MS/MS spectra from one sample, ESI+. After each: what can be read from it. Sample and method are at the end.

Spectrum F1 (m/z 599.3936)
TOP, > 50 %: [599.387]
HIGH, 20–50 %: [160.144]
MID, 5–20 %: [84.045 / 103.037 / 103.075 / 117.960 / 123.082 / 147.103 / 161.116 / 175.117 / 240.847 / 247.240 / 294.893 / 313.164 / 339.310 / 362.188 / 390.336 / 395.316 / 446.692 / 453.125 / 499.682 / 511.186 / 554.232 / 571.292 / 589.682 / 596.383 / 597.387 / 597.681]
By mass alone: 160.144 C7H18N3O+, 84.045 C4H6NO+. Often a marker: 84.045 (glutamate or glutamine fragment); isomers are possible. Formula: undetermined. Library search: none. RT = 4.7 min

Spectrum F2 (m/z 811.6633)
TOP, > 50 %: [184.075]
MID, 5–20 %: [98.989 / 185.077 / 227.016 / 405.882 / 808.574 / 810.053]
LOW, ≤ 5 %: [132.990 / 162.904 / 363.077 / 385.228 / 449.287 / 470.226 / 474.202 / 494.319 / 533.389 / 560.880 / 583.920 / 605.283 / 640.385 / 644.166 / 647.549 / 659.511 [C36H72N2O6P+ loss of C11H20] / 719.496 / 807.624 / 807.768 / 809.471 / 809.596]
Best ion formula, uncertain: C47H92N2O6P+. RT = 5.6 min

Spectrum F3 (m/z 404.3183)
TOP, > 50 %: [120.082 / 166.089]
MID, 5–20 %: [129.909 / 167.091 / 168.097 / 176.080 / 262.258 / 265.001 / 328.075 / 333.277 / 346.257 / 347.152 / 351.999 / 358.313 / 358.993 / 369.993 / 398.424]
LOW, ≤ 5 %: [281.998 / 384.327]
The ion is C25H42NO3+. Much of the strong signal is not assigned to this ion. RT = 5.4 min

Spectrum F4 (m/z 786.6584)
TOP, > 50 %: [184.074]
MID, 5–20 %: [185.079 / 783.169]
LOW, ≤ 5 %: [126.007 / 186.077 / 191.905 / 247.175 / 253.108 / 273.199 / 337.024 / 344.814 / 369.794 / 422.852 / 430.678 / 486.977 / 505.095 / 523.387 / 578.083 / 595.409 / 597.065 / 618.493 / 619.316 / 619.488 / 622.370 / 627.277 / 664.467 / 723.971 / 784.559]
Best ion formula, uncertain: C45H90N2O6P+. The selected precursor is its M+1 isotope peak. RT = 5.9 min

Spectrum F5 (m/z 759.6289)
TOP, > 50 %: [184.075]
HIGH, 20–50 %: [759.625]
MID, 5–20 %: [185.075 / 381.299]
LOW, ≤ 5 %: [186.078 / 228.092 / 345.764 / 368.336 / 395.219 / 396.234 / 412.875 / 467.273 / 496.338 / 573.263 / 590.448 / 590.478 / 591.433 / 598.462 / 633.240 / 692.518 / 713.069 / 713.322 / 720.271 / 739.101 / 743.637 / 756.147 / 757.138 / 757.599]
C43H88N2O6P+; most likely C43H87N2O6P as [M+H]+. No structure assigned. A better scan would help confirm this. RT = 5.6 min

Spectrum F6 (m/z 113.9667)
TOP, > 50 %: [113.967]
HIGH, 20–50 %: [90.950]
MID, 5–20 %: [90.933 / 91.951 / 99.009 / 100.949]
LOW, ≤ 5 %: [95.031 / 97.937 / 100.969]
Reads as inorganic or metal-containing ion. A better scan would help confirm this. RT = 7.6 min

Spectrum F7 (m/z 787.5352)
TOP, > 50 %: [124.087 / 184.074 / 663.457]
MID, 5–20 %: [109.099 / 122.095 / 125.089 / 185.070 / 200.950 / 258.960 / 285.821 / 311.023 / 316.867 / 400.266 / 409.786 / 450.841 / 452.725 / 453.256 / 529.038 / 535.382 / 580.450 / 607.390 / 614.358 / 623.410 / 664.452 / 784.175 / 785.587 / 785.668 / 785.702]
Best ion formula, uncertain: C42H77NO10P+. The selected precursor is its M+1 isotope peak. RT = 6.3 min

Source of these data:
Species: Homo sapiens
Instrument: maXis
Preparation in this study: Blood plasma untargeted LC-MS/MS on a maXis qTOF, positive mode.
Material: blood plasma
Clinical group: before antibiotics
Method: LC-MS/MS positive mode maXis
Treatment: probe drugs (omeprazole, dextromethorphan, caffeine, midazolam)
Time: 120 min after dosing
Study: INN - Drug Metabolism Blood
Repository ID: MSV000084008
